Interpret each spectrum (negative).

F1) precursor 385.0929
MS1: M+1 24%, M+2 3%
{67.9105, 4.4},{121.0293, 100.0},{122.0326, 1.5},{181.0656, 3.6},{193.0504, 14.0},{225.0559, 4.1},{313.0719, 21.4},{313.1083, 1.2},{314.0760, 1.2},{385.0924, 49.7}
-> Ion C20H17O8-, likely [M-H]- of C20H18O8; structure open. It comes off at 12.6 min. Collision energy 30.

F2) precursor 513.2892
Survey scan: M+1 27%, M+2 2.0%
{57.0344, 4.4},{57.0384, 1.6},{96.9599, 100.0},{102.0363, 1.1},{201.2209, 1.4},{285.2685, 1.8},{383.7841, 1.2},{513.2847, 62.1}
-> Ranked ion formulas (unconfirmed): C27H45O7S-, score 0.34. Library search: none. It comes off at 12.6 min. Collision energy 30.

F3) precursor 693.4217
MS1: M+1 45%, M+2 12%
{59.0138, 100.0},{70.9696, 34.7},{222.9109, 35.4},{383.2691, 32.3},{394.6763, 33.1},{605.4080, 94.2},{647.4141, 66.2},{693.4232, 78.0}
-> Neutral losses: CH2O2 to 647.4141. Composition C38H61O11-; not identified further. It comes off at 12.6 min. Collision energy 30.

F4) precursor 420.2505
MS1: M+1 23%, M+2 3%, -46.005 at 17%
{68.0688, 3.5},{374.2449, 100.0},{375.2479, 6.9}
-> Neutral losses: CH2O2 to 374.2449. Ion formula probably C22H34N3O5-. It comes off at 12.6 min. Collision energy 30.

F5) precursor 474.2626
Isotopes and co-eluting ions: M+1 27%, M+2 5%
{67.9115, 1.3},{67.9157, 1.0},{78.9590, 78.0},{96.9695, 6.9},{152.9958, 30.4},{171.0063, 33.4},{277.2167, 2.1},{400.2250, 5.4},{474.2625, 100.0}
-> [M-H]- of C23H42NO7P; a weak lead is GP-NAE 18:3, CCC=CCC=CCC=CCCCCCCCC(=O)NCCOP(=O)(O)OCC(O)CO or something close to it. Likely class: Glycerophospholipids. It comes off at 12.6 min. Collision energy 30.
Candidates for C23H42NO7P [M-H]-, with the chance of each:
GP-NAE 18:3, CCC=CCC=CCC=CCCCCCCCC(=O)NCCOP(=O)(O)OCC(O)CO: 0.58
CCC=CCC=CCC=CCCCCCCCC(=O)C(CN)OP(=O)(O)OCC(O)CO: 0.06
none of these: 0.36

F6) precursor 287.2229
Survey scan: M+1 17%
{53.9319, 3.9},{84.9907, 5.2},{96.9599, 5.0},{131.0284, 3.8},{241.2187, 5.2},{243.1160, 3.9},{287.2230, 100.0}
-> Composition C16H31O4-; not identified further. A better scan would help confirm this. It comes off at 12.6 min. Collision energy 30.

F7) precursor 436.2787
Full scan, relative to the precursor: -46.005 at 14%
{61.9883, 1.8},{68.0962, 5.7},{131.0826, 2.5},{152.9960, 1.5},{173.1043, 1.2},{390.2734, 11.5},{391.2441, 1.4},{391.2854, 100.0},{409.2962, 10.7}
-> Neutral losses: CH2O2 to 390.2734. Composition C25H39O6-; not identified further. What was isolated is the M+1 isotope of that ion. It comes off at 12.6 min. Collision energy 30.

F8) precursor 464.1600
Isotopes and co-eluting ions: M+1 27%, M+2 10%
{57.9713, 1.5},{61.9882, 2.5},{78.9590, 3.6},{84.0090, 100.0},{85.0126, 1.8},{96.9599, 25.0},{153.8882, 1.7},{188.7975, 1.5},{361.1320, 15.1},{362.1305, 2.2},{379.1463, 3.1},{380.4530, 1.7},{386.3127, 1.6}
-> Ranked ion formulas (unconfirmed): C19H30NO10S-, score 0.54. The first would be C19H31NO10S as [M-H]-. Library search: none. It comes off at 12.7 min. Collision energy 30.

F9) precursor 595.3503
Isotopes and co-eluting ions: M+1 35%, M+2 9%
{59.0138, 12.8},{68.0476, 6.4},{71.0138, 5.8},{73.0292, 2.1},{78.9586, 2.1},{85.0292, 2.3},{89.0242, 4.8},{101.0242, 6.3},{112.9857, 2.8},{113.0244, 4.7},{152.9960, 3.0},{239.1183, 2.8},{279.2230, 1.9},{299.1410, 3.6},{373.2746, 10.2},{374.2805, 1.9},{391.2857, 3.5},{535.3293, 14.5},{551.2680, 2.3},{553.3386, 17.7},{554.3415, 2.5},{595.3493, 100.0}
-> Neutral losses: C2H2O to 553.3386, C2H4O2 to 535.3293. Formula: undetermined. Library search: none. It comes off at 12.7 min. Collision energy 30.

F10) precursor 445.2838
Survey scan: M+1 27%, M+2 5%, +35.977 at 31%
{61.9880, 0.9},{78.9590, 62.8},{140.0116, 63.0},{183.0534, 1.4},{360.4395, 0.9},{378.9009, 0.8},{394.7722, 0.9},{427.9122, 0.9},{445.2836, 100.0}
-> Ranked ion formulas (unconfirmed): C22H42N2O5P-, score 0.86. The first would be C22H43N2O5P as [M-H]-. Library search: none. It comes off at 12.7 min. Collision energy 30.

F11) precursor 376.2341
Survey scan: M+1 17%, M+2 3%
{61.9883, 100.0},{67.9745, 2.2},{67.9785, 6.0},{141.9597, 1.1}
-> Ion formula probably C18H34NO7-. It comes off at 12.7 min. Collision energy 30.

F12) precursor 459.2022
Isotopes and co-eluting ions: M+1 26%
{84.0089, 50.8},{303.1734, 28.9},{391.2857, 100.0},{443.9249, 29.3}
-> Ion formula probably C25H31O8-. A better scan would help confirm this. Some main peaks are unassigned, so the spectrum may be mixed. It comes off at 12.8 min. Collision energy 30.

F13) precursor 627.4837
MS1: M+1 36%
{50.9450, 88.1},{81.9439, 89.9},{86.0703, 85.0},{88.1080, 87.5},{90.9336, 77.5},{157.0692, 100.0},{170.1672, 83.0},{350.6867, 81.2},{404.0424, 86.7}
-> Ion formula probably C36H67O8-. This ion alone may not settle the call. Some main peaks are unassigned, so the spectrum may be mixed. It comes off at 12.8 min. Collision energy 30.

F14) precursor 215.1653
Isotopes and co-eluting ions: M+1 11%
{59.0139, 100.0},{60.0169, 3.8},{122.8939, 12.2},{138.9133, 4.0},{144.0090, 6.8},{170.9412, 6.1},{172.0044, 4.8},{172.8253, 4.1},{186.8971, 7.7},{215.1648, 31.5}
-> Likely 3-hydroxylauric acid, CCCCCCCCCC(O)CC(=O)O or a close isomer (C12H24O3, [M-H]-). It comes off at 12.8 min. Collision energy 30.
Candidates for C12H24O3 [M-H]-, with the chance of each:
3-hydroxylauric acid, CCCCCCCCCC(O)CC(=O)O: 0.79
none of these: 0.21

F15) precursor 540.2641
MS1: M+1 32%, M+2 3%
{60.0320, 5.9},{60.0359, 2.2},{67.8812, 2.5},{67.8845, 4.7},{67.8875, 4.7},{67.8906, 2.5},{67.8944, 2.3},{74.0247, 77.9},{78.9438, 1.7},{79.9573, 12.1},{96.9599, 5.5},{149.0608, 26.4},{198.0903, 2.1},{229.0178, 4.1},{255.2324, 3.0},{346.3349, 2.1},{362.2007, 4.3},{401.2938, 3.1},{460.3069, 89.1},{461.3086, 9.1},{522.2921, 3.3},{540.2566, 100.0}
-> Neutral losses: SO3 to 460.3069. Ranked ion formulas (unconfirmed): C27H42NO8S-, score 0.87. The first would be C27H43NO8S as [M-H]-. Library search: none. It comes off at 12.8 min. Collision energy 30.

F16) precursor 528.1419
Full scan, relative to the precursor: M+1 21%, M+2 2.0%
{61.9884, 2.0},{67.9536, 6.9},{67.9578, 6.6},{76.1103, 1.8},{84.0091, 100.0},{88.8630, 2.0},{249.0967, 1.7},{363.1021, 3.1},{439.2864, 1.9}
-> Ranked ion formulas (unconfirmed): C28H22N3O8-, score 0.57. The first would be C28H23N3O8 as [M-H]-. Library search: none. It comes off at 12.8 min. Collision energy 30.

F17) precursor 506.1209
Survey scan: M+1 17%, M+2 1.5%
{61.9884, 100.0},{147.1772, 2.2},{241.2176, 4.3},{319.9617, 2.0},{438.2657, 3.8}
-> Ranked ion formulas (unconfirmed): C16H30NO13P2-, score 0.62. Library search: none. It comes off at 12.9 min. Collision energy 30.

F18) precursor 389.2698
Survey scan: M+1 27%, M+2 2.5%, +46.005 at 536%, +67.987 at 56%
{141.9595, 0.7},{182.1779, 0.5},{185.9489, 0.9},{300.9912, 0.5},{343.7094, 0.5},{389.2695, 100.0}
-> Ion formula probably C24H37O4-. It comes off at 12.9 min. Collision energy 30.

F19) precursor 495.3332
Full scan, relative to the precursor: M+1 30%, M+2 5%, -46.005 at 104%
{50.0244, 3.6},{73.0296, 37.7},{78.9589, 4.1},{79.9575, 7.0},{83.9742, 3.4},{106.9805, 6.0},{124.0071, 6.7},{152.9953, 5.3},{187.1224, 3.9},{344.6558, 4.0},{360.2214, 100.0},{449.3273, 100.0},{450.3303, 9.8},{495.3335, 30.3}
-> Neutral losses: CH2O2 to 449.3273. Composition C28H47O7-; not identified further. Likely class: Steroids and steroid derivatives. It comes off at 12.9 min. Collision energy 30.

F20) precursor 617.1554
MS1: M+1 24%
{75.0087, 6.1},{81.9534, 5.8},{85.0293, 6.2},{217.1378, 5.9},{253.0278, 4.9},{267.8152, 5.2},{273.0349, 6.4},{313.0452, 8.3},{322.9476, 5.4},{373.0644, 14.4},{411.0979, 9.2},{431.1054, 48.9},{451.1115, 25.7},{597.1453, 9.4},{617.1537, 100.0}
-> Formula: undetermined. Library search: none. It comes off at 13.0 min. Collision energy 30.

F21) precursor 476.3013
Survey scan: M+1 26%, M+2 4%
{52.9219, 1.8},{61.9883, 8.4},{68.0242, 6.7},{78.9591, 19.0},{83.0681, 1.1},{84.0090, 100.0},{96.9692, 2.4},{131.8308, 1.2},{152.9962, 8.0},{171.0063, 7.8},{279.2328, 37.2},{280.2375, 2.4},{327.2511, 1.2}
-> Formula: undetermined. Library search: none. It comes off at 13.0 min. Collision energy 30.

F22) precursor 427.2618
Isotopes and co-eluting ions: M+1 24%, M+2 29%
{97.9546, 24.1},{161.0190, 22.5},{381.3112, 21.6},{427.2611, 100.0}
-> Composition C24H40ClO4-; not identified further. This ion alone may not settle the call. It comes off at 13.0 min. Collision energy 30.

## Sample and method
MS platform: Thermo Scientific Q Exactive Plus
Accession: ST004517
